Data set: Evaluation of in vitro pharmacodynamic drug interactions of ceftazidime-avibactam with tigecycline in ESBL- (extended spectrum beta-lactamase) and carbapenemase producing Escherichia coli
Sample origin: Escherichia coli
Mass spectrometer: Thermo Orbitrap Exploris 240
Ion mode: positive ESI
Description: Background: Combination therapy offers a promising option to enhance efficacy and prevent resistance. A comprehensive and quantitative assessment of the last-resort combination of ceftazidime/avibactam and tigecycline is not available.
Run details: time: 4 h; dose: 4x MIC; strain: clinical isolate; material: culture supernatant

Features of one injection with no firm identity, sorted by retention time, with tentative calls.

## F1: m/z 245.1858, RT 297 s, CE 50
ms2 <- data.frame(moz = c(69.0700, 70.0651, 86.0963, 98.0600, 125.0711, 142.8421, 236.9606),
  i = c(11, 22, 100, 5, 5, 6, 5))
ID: Tentatively H-Leu-Ile-OH, CCC(C)C(NC(=O)C(N)CC(C)C)C(=O)O or a related isomer (C12H24N2O3, [M+H]+). Likely class: Carboxylic acids and derivatives.
Peaks: m/z 69.0700 C5H9+; m/z 70.0651 C4H8N+; m/z 86.0963 C5H12N+; m/z 98.0600 C5H8NO+; m/z 125.0711 C6H9N2O+

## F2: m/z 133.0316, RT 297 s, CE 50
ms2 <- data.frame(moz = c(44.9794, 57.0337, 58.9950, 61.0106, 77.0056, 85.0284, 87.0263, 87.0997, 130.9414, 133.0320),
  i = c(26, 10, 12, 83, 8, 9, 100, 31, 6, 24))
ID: C5H9O2S+; most likely C5H8O2S as [M+H]+. No structure assigned.
Peaks: m/z 44.9794 CHS+ (C4H8O2 lost); m/z 57.0337 C3H5O+ (C2H4OS lost); m/z 58.9950 C2H3S+ (C3H6O2 lost); m/z 61.0106 C2H5S+ (C3H4O2 lost); m/z 77.0056 C2H5OS+ (C3H4O lost); m/z 85.0284 C4H5O2+ (CH4S lost); m/z 87.0263 C4H7S+ (CH2O2 lost); m/z 133.0320 C5H9O2S+ precursor
Chance of each structure for C5H8O2S [M+H]+: 3-methylsulfanyloxolan-2-one, CSC1CCOC1=O, p=0.19; something else, p=0.81

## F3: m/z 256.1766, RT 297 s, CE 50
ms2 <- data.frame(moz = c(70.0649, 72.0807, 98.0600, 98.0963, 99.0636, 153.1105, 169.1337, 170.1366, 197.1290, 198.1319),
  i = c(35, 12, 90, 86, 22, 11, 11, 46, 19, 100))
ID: C11H22N5O2+; most likely C11H21N5O2 as [M+H]+. No structure assigned. Likely class: Carboxylic acids and derivatives. This scan alone may not settle the call.
Peaks: m/z 70.0649 C4H8N+; m/z 72.0807 C4H10N+; m/z 98.0600 C5H8NO+; m/z 98.0963 C6H12N+; m/z 169.1337 C9H17N2O+ (C2H5N3O lost); m/z 197.1290 C10H17N2O2+ (CH5N3 lost)
Chance of each structure for C11H21N5O2 [M+H]+: CC(C)C1NC(=O)C(CCCNC(=N)N)NC1=O (in silico), p=0.18; something else, p=0.82

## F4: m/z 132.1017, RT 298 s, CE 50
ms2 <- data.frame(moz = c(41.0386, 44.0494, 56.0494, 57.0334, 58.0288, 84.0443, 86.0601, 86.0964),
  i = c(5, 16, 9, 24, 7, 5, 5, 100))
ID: Likely Leucine, CC(C)CC(N)C(=O)O or a close isomer (C6H13NO2, [M+H]+). Likely class: Carboxylic acids and derivatives.
Peaks: m/z 41.0386 C3H5+ (C3H9NO2 lost); m/z 44.0494 C2H6N+ (C4H8O2 lost); m/z 56.0494 C3H6N+ (C3H8O2 lost); m/z 57.0334 C3H5O+ (C3H9NO lost); m/z 58.0288 C2H4NO+ (C4H10O lost); m/z 84.0443 C4H6NO+ (C2H8O lost); m/z 86.0601 C4H8NO+ (C2H6O lost); m/z 86.0964 C5H12N+ (CH2O2 lost)
Chance of each structure for C6H13NO2 [M+H]+: Leucine, CC(C)CC(N)C(=O)O, p=0.84; something else, p=0.16

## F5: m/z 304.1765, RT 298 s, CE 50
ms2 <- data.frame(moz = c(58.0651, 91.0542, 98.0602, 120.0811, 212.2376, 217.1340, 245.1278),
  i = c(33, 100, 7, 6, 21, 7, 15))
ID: Likely N=C(N)NCCCC1NC(=O)C(Cc2ccccc2)NC1=O or a close isomer (C15H21N5O2, [M+H]+). Likely class: Carboxylic acids and derivatives. The spectrum may be mixed.
Peaks: m/z 58.0651 C3H8N+; m/z 91.0542 C7H7+; m/z 98.0602 C5H8NO+; m/z 120.0811 C8H10N+; m/z 217.1340 C13H17N2O+ (C2H5N3O lost); m/z 245.1278 C14H17N2O2+ (CH5N3 lost)
Chance of each structure for C15H21N5O2 [M+H]+: N=C(N)NCCCC1NC(=O)C(Cc2ccccc2)NC1=O, p=0.75; something else, p=0.25

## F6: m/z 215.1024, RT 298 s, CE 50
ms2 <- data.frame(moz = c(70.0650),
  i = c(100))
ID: C9H15N2O4+; most likely C9H14N2O4 as [M+H]+. No structure assigned. The spectrum may be mixed.
Peaks: m/z 70.0650 C4H8N+

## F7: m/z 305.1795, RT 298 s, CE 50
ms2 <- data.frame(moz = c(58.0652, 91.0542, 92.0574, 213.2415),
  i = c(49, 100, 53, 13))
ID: Likely N=C(N)NCCCC1NC(=O)C(Cc2ccccc2)NC1=O or a close isomer (C15H21N5O2, [M+H]+). Likely class: Carboxylic acids and derivatives. What was isolated is the M+1 isotope of that ion. The spectrum may be mixed.

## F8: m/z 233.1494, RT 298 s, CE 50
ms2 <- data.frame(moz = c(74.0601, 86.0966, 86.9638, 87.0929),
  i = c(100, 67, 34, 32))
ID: C10H21N2O4+; most likely C10H20N2O4 as [M+H]+. No structure assigned. Likely class: Carboxylic acids and derivatives.
Peaks: m/z 74.0601 C3H8NO+; m/z 86.0966 C5H12N+
